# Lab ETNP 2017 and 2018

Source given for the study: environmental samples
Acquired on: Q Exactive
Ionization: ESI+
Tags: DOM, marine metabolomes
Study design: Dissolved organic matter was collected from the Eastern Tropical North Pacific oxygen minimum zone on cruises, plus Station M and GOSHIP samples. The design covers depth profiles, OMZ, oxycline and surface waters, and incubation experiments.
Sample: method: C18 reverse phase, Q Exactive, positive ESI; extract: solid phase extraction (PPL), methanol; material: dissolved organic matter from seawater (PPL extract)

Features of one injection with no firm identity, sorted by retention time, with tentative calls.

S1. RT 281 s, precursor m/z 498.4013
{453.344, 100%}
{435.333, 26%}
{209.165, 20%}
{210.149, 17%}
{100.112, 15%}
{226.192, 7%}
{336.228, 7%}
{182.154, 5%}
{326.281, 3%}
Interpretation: Precursor loses C2H7N to 453.344. Small ions: 100.112 C6H14N+.

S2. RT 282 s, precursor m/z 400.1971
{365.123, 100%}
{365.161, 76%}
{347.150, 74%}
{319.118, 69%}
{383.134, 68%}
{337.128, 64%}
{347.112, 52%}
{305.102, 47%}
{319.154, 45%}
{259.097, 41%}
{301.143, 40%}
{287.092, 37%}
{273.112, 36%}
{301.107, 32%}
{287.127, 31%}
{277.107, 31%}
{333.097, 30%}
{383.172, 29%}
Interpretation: Ion formula C19H30NO8+; adduct and structure open.
Peak formulas, by exact mass: 383.172 C19H27O8+ (loss of NH3); 365.161 C19H25O7+ (loss of H2O + NH3); 347.150 C19H23O6+ (loss of 2 H2O + NH3); 337.128 C17H21O7+ (loss of C2H9NO); 319.154 C18H23O5+ (loss of CH7NO3); 319.118 C17H19O6+ (loss of C2H11NO2); 305.102 C16H17O6+ (loss of C3H13NO2); 301.143 C18H21O4+ (loss of CH9NO4); 301.107 C17H17O5+ (loss of C2H13NO3); 287.127 C17H19O4+; 287.092 C16H15O5+; 273.112 C16H17O4+

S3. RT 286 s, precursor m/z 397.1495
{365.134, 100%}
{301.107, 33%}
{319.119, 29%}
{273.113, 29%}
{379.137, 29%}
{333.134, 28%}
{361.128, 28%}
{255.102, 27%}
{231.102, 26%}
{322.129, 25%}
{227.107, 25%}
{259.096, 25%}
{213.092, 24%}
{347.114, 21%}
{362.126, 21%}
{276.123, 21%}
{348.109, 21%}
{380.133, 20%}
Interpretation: Ion C19H25O9+, likely [M+H]+ of C19H24O9; structure open.
Peak formulas, by exact mass: 379.137 C19H23O8+ (loss of H2O); 361.128 C19H21O7+ (loss of 2 H2O); 347.114 C18H19O7+ (loss of CH6O2); 333.134 C18H21O6+ (loss of CH2O2 + H2O); 319.119 C17H19O6+ (loss of C2H6O3); 301.107 C17H17O5+ (loss of C2H8O4); 273.113 C16H17O4+; 259.096 C15H15O4+; 255.102 C16H15O3+; 231.102 C14H15O3+; 227.107 C15H15O2+; 213.092 C14H13O2+

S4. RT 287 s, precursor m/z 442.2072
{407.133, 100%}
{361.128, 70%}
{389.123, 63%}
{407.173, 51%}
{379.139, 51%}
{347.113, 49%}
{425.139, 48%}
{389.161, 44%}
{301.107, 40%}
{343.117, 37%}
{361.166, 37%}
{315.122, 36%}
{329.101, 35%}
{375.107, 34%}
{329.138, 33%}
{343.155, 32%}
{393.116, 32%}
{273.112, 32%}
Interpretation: Ion C21H32NO9+, likely [M+NH4]+ of C21H28O9; structure open.
Peak formulas, by exact mass: 389.161 C21H25O7+ (loss of 2 H2O + NH3); 379.139 C19H23O8+ (loss of C2H9NO); 361.166 C20H25O6+ (loss of CH7NO3); 361.128 C19H21O7+ (loss of C2H11NO2); 347.113 C18H19O7+ (loss of C3H13NO2); 343.155 C20H23O5+ (loss of CH9NO4); 343.117 C19H19O6+ (loss of C2H13NO3); 329.138 C19H21O5+; 329.101 C18H17O6+; 315.122 C18H19O5+

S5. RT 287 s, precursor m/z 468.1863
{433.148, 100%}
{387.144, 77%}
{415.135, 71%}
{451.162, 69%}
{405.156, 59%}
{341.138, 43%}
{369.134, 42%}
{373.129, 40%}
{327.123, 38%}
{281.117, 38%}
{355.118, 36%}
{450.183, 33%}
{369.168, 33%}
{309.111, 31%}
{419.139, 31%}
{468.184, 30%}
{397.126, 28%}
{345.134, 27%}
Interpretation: Ion C22H30NO10+, likely [M+NH4]+ of C22H26O10; structure open.
Peak formulas, by exact mass: 468.184 C22H30NO10+ precursor; 451.162 C22H27O10+ (loss of NH3); 433.148 C22H25O9+ (loss of H2O + NH3); 405.156 C21H25O8+ (loss of CH5NO2); 397.126 C22H21O7+ (loss of H9NO3); 387.144 C21H23O7+ (loss of CH7NO3); 373.129 C20H21O7+ (loss of C2H9NO3); 369.134 C21H21O6+ (loss of CH9NO4); 355.118 C20H19O6+; 345.134 C19H21O6+; 341.138 C20H21O5+; 327.123 C19H19O5+; 309.111 C19H17O4+

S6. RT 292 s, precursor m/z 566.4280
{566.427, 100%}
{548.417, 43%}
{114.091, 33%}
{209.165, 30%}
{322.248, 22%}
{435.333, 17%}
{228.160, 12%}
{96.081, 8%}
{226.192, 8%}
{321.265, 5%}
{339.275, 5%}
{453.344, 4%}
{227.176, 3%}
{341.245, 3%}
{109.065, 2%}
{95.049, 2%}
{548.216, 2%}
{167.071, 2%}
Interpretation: [M+H]+ of C30H55N5O5; best candidate, uncertain: O=C1CCCCCNC(=O)CCCCCNC(=O)CCCCCNC(=O)CCCCCNC(=O)CCCCCN1.
Ranked candidates for C30H55N5O5 [M+H]+: O=C1CCCCCNC(=O)CCCCCNC(=O)CCCCCNC(=O)CCCCCNC(=O)CCCCCN1 57%; other 43%
Peak formulas, by exact mass: 566.427 C30H56N5O5+ precursor; 548.417 C30H54N5O4+ (loss of H2O); 453.344 C24H45N4O4+; 435.333 C24H43N4O3+; 341.245 C18H33N2O4+; 339.275 C18H35N4O2+; 322.248 C18H32N3O2+; 228.160 C12H22NO3+; 227.176 C12H23N2O2+; 226.192 C12H24N3O+; 209.165 C12H21N2O+; 167.071 C9H11O3+; 114.091 C6H12NO+; 109.065 C7H9O+; 96.081 C6H10N+; 95.049 C6H7O+

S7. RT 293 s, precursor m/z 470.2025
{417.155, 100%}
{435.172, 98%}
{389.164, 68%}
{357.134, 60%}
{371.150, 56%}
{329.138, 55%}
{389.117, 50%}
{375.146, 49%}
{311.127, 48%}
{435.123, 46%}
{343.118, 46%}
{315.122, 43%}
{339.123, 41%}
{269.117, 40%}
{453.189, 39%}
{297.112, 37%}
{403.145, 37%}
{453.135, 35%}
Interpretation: Ion C22H32NO10+, likely [M+NH4]+ of C22H28O10; structure open.
Peak formulas, by exact mass: 417.155 C22H25O8+ (loss of 2 H2O + NH3); 375.146 C20H23O7+ (loss of C2H9NO3); 371.150 C21H23O6+ (loss of CH9NO4); 357.134 C20H21O6+; 343.118 C19H19O6+; 339.123 C20H19O5+; 329.138 C19H21O5+; 311.127 C19H19O4+

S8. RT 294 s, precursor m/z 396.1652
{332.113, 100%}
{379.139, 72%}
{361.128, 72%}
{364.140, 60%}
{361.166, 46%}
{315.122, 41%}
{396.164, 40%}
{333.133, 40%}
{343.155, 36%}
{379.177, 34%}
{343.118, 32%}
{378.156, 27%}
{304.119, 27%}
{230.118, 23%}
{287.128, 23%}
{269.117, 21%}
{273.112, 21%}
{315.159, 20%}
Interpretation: Ion formula probably C19H26NO8+.
Peak formulas, by exact mass: 396.164 C19H26NO8+ precursor; 379.139 C19H23O8+ (loss of NH3); 378.156 C19H24NO7+ (loss of H2O); 364.140 C18H22NO7+ (loss of CH4O); 361.128 C19H21O7+ (loss of H2O + NH3); 343.118 C19H19O6+ (loss of 2 H2O + NH3); 333.133 C18H21O6+ (loss of CH5NO2); 332.113 C17H18NO6+ (loss of C2H8O2); 315.122 C18H19O5+ (loss of CH7NO3); 304.119 C16H18NO5+ (loss of C3H8O3); 287.128 C17H19O4+; 273.112 C16H17O4+; 269.117 C17H17O3+; 230.118 C14H16NO2+

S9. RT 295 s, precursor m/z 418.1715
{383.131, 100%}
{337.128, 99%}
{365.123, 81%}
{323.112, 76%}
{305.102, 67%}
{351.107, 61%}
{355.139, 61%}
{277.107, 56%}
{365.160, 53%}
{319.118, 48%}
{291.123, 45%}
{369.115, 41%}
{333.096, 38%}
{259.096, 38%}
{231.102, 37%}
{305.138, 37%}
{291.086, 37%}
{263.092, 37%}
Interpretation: Ion formula C18H28NO10+; adduct and structure open.
Peak formulas, by exact mass: 365.123 C18H21O8+ (loss of 2 H2O + NH3); 355.139 C17H23O8+ (loss of CH5NO2); 351.107 C17H19O8+ (loss of CH9NO2); 337.128 C17H21O7+ (loss of CH7NO3); 333.096 C17H17O7+ (loss of CH11NO3); 323.112 C16H19O7+ (loss of C2H9NO3); 319.118 C17H19O6+ (loss of CH9NO4); 305.138 C17H21O5+; 305.102 C16H17O6+; 291.123 C16H19O5+; 291.086 C15H15O6+; 277.107 C15H17O5+; 259.096 C15H15O4+

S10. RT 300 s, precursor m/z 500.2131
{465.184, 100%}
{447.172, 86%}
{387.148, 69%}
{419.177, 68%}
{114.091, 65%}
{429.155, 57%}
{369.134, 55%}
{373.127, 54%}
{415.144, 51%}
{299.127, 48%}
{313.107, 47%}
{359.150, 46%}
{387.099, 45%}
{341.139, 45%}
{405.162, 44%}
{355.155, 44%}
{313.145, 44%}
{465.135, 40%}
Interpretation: Ion formula probably C23H34NO11+.

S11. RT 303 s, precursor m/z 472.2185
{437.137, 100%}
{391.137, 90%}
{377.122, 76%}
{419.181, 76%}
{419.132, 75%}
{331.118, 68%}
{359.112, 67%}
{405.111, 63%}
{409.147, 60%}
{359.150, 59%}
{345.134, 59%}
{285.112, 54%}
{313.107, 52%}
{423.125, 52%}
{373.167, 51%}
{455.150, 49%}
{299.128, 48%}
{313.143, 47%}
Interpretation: Ion formula C22H34NO10+; adduct and structure open.

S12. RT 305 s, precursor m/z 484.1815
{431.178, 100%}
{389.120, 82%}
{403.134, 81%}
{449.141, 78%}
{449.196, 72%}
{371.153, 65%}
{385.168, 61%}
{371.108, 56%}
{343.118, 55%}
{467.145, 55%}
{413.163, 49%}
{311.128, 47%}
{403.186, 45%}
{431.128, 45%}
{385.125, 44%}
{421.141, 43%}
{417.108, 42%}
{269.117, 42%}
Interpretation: Ion formula probably C22H30NO11+.

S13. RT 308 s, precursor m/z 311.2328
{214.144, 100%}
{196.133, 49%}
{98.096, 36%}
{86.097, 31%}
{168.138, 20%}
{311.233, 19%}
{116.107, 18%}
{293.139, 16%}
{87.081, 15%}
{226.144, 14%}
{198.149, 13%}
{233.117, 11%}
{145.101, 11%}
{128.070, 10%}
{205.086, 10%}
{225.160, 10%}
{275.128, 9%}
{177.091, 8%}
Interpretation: Small ions: 145.101 C11H13+, 98.096 C6H12N+, 87.081 C5H11O+, 86.097 C5H12N+. Possible markers: 86.097 (leucine or isoleucine immonium). Formula candidates: C17H31N2O3+ (score 0.30, explains 70%).

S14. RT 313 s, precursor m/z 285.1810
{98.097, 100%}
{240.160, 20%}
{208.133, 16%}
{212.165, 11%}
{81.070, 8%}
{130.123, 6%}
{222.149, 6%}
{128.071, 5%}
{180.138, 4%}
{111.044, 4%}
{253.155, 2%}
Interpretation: Ion formula probably C14H25N2O4+. This ion alone may not settle the call.
Peak formulas, by exact mass: 240.160 C13H22NO3+ (loss of CH3NO); 222.149 C13H20NO2+ (loss of CH5NO2); 212.165 C12H22NO2+ (loss of C2H3NO2); 208.133 C12H18NO2+ (loss of C2H7NO2); 180.138 C11H18NO+; 130.123 C7H16NO+; 128.071 C6H10NO2+; 98.097 C6H12N+; 81.070 C6H9+

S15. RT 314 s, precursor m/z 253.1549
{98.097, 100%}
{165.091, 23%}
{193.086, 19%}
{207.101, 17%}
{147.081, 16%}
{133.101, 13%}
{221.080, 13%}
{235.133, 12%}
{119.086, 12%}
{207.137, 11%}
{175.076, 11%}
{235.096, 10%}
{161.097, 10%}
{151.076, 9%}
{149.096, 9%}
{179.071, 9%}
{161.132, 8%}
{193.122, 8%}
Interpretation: Ion formula probably C13H21N2O3+.
Peak formulas, by exact mass: 207.101 C12H15O3+ (loss of CH6N2); 193.122 C12H17O2+ (loss of CH4N2O); 193.086 C11H13O3+ (loss of C2H8N2); 179.071 C10H11O3+ (loss of C3H10N2); 175.076 C11H11O2+ (loss of C2H10N2O); 165.091 C10H13O2+ (loss of C3H8N2O); 161.132 C12H17+ (loss of CH4N2O3); 161.097 C11H13O+ (loss of C2H8N2O2); 151.076 C9H11O2+; 149.096 C10H13O+; 147.081 C10H11O+; 133.101 C10H13+; 119.086 C9H11+; 98.097 C6H12N+

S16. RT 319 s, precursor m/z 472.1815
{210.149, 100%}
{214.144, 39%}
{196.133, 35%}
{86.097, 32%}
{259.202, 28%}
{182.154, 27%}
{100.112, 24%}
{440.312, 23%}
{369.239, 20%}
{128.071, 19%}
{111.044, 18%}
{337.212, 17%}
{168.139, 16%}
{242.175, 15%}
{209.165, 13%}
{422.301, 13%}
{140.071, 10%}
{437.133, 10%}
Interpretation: Ion formula probably C21H30NO11+.
Peak formulas, by exact mass: 242.175 C13H24NO3+; 214.144 C11H20NO3+; 210.149 C12H20NO2+; 196.133 C11H18NO2+; 182.154 C11H20NO+; 168.139 C10H18NO+; 111.044 C6H7O2+

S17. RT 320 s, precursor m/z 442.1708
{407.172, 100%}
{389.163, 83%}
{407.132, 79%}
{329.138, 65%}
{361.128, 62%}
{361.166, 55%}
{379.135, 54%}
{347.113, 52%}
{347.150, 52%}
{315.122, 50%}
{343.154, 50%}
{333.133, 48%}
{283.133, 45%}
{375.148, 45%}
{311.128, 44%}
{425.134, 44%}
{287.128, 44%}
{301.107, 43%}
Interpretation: Ion C20H28NO10+, likely [M+NH4]+ of C20H24O10; structure open.
Peak formulas, by exact mass: 407.132 C20H23O9+ (loss of H2O + NH3); 361.128 C19H21O7+ (loss of CH7NO3); 347.150 C19H23O6+ (loss of CH5NO4); 347.113 C18H19O7+ (loss of C2H9NO3); 333.133 C18H21O6+; 329.138 C19H21O5+; 315.122 C18H19O5+; 311.128 C19H19O4+; 301.107 C17H17O5+; 287.128 C17H19O4+; 283.133 C18H19O3+

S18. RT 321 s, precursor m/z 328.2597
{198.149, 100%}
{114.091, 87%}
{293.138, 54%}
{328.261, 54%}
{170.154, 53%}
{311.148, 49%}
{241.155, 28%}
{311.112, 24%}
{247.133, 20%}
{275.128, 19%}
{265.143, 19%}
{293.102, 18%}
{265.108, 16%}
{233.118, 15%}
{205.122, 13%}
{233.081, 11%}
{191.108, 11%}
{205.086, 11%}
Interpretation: Ion C17H34N3O3+, likely [M+H]+ of C17H33N3O3; structure open.

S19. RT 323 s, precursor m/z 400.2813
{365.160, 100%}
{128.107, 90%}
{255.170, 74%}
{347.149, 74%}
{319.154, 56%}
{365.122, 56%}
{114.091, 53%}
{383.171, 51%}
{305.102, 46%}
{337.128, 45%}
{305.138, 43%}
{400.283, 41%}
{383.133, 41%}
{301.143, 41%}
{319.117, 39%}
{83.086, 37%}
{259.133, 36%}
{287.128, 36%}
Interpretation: Small ions: 114.091 C6H12NO+, 83.086 C6H11+.

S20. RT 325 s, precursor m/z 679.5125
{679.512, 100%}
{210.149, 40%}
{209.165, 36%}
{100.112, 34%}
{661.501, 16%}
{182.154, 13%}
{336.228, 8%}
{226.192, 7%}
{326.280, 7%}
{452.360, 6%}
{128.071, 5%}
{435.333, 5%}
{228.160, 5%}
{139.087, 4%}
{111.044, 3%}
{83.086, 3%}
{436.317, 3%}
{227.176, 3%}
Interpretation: [M+H]+ of C36H66N6O6; a weak lead is O=C1CCCCC(=O)NCCCCCCNC(=O)CCCCC(=O)NCCCCCCNC(=O)CCCCC(=O)NCCCCCCN1 or something close to it. Likely class: Lactams.
Ranked candidates for C36H66N6O6 [M+H]+: O=C1CCCCC(=O)NCCCCCCNC(=O)CCCCC(=O)NCCCCCCNC(=O)CCCCC(=O)NCCCCCCN1 35%; other 65%
Peak formulas, by exact mass: 679.512 C36H67N6O6+ precursor; 661.501 C36H65N6O5+ (loss of H2O); 452.360 C24H46N5O3+; 436.317 C24H42N3O4+; 435.333 C24H43N4O3+; 336.228 C18H30N3O3+; 326.280 C18H36N3O2+; 228.160 C12H22NO3+; 227.176 C12H23N2O2+; 226.192 C12H24N3O+; 210.149 C12H20NO2+; 209.165 C12H21N2O+; 182.154 C11H20NO+; 139.087 C7H11N2O+; 128.071 C6H10NO2+; 111.044 C6H7O2+; 100.112 C6H14N+; 83.086 C6H11+

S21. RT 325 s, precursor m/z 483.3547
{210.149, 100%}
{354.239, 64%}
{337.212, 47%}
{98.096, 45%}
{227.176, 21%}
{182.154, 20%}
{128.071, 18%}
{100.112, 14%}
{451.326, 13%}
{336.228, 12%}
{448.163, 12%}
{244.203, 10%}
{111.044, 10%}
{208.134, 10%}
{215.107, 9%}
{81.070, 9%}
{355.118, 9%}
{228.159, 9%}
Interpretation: Ion C25H47N4O5+, likely [M+H]+ of C25H46N4O5; structure open.
Peak formulas, by exact mass: 451.326 C24H43N4O4+ (loss of CH4O); 354.239 C18H32N3O4+; 337.212 C18H29N2O4+; 336.228 C18H30N3O3+; 244.203 C12H26N3O2+; 228.159 C12H22NO3+; 227.176 C12H23N2O2+; 215.107 C14H15O2+; 210.149 C12H20NO2+; 208.134 C12H18NO2+; 182.154 C11H20NO+; 128.071 C6H10NO2+; 111.044 C6H7O2+; 100.112 C6H14N+; 98.096 C6H12N+; 81.070 C6H9+

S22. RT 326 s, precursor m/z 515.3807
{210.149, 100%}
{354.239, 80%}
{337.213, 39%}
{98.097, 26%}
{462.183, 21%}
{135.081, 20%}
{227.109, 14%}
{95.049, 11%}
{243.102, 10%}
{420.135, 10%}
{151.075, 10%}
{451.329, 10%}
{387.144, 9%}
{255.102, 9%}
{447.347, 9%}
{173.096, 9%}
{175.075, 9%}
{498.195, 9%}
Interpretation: Small ions: 98.097 C6H12N+, 95.049 C6H7O+.

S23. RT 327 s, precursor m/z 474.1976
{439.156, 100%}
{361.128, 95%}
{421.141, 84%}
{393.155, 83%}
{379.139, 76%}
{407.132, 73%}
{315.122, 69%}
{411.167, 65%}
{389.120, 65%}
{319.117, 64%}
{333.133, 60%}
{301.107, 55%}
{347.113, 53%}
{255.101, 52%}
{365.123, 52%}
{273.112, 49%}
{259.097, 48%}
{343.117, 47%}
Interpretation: Ion formula C21H32NO11+; adduct and structure open.
Peak formulas, by exact mass: 411.167 C20H27O9+ (loss of CH5NO2); 407.132 C20H23O9+ (loss of CH9NO2); 393.155 C20H25O8+ (loss of CH7NO3); 379.139 C19H23O8+ (loss of C2H9NO3); 365.123 C18H21O8+; 361.128 C19H21O7+; 347.113 C18H19O7+; 343.117 C19H19O6+; 333.133 C18H21O6+; 315.122 C18H19O5+; 259.097 C15H15O4+; 255.101 C16H15O3+

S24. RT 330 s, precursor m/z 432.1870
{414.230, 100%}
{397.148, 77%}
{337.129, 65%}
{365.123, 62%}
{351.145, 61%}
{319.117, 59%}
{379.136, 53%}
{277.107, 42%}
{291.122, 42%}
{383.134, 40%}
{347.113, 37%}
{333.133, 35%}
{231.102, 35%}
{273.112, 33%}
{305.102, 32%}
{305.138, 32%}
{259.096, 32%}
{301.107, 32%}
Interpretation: Ion formula C19H30NO10+; adduct and structure open.
Peak formulas, by exact mass: 397.148 C19H25O9+ (loss of H2O + NH3); 383.134 C18H23O9+ (loss of CH7NO); 365.123 C18H21O8+ (loss of CH9NO2); 351.145 C18H23O7+ (loss of CH7NO3); 347.113 C18H19O7+ (loss of CH11NO3); 337.129 C17H21O7+ (loss of C2H9NO3); 333.133 C18H21O6+ (loss of CH9NO4); 319.117 C17H19O6+; 305.138 C17H21O5+; 305.102 C16H17O6+; 301.107 C17H17O5+; 291.122 C16H19O5+; 273.112 C16H17O4+; 231.102 C14H15O3+

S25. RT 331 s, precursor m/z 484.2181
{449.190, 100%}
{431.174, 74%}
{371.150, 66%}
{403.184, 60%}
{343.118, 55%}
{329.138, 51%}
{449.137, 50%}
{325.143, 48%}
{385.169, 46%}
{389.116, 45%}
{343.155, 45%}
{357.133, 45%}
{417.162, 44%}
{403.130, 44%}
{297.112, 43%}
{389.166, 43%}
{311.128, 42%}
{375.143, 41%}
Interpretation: Ion formula C23H34NO10+; adduct and structure open. Some main peaks are unassigned, so the spectrum may be mixed.
